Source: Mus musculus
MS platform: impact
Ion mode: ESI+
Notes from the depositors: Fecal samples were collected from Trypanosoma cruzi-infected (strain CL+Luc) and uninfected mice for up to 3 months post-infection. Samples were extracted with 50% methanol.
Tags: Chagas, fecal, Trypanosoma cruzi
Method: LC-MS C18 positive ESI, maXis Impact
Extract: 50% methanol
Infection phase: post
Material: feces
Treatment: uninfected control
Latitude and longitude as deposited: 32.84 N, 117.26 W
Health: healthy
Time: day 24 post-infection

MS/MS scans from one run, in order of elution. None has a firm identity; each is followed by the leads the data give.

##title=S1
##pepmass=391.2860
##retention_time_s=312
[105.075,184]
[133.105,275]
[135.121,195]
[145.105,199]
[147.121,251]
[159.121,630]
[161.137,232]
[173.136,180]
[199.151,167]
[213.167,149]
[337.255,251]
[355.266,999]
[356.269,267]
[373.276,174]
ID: Composition C24H39O4+; not identified further. This scan alone may not settle the call. Much of the strong signal is not assigned to this ion.

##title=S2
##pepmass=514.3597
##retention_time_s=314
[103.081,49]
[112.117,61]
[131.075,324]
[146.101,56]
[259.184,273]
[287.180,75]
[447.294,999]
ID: Tentative composition C24H52NO10+. This scan alone may not settle the call.

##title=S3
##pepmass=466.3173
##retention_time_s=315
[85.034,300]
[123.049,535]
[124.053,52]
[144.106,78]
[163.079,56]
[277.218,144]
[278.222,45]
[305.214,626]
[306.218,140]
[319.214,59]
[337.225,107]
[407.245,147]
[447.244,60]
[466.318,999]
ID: Likely formula C26H43NO6 ([M+H]+, ion C26H44NO6+).

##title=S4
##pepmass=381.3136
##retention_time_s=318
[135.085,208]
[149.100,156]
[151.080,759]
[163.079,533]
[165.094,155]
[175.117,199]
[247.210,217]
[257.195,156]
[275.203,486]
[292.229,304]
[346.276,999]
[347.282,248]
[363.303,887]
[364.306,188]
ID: Tentative composition C22H41N2O3+. This scan alone may not settle the call. Much of the strong signal is not assigned to this ion.

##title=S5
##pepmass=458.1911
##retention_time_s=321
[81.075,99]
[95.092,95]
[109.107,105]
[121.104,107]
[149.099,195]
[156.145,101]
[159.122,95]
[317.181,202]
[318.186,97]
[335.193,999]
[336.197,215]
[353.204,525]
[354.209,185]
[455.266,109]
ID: No confident match or formula.

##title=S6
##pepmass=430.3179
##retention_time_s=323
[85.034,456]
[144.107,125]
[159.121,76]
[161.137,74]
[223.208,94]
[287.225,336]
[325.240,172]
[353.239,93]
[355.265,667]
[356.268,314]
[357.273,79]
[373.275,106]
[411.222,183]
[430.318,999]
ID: Tentative composition C23H44NO6+. Much of the strong signal is not assigned to this ion.

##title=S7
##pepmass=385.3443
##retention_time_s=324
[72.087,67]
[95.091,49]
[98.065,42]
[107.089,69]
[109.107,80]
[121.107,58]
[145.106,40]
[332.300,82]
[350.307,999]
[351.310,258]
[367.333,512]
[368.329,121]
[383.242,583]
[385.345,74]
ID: Likely formula C22H44N2O3 ([M+H]+, ion C22H45N2O3+). Confidence 0.71.
Peaks: 385.345 precursor | 367.333 C22H43N2O2+ (loss of H2O) | 350.307 C22H40NO2+ (loss of H2O + NH3)

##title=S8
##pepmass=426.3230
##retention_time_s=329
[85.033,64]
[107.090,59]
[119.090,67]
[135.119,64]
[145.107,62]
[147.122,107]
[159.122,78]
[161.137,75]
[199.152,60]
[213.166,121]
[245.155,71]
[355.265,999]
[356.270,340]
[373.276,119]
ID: Likely cholic acid, CC(CCC(=O)O)C1CCC2C3C(O)CC4CC(O)CCC4(C)C3CC(O)C12C or a close isomer (C24H40O5, [M+NH4]+). Likely class: Steroids and steroid derivatives. This scan alone may not settle the call. Confidence 0.72.
Peaks: 373.276 C24H37O3+ (loss of 2 H2O + NH3) | 355.265 C24H35O2+ (loss of H9NO3) | 213.166 C16H21+
Chance of each structure for C24H40O5 [M+NH4]+: cholic acid, CC(CCC(=O)O)C1CCC2C3C(O)CC4CC(O)CCC4(C)C3CC(O)C12C: 0.10 | 1,3,12-Trihydroxycholan-24-oic acid, CC(CCC(=O)O)C1CCC2C3CCC4CC(O)CC(O)C4(C)C3CC(O)C12C: 0.05 | CC(CCC(=O)O)C1CC(O)C2C3CCC4CC(O)CCC4(C)C3C(O)CC12C: 0.03 | other: 0.82

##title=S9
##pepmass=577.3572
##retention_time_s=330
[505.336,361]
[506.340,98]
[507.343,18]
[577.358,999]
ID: Tentative composition C27H54NaO11+. This ion alone may not settle the call. Confidence 0.71.
Peaks: 577.358 precursor | 505.336 C24H50NaO9+ (loss of C3H4O2)

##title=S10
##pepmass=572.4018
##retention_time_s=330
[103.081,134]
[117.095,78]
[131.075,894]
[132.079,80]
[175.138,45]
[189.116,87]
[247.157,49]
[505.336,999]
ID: Composition C27H58NO11+; not identified further. This scan alone may not settle the call.

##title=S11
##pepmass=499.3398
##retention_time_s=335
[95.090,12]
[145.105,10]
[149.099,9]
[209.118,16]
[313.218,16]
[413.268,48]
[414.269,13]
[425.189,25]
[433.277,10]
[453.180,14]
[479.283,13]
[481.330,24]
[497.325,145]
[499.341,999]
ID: Tentative composition C29H48NaO5+. This scan alone may not settle the call.

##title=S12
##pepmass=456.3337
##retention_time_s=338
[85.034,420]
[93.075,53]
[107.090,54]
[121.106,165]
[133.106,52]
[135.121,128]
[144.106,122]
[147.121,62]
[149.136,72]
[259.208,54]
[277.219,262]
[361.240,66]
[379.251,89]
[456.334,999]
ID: Tentative composition C25H46NO6+.

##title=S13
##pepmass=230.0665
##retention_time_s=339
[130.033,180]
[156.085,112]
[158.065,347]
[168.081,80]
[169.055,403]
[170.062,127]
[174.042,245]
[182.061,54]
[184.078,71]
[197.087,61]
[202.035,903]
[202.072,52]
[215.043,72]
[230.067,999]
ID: Precursor loses C2H4 to 202.035.

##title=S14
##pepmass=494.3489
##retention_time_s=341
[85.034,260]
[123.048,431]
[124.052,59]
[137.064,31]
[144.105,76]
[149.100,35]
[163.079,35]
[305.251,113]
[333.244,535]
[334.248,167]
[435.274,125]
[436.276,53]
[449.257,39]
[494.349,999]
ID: Tentative composition C28H48NO6+. This scan alone may not settle the call.

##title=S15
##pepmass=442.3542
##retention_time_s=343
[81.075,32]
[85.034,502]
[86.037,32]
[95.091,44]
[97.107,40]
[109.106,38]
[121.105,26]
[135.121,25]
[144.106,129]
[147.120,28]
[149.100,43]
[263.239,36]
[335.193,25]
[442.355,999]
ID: Tentative composition C25H48NO5+.
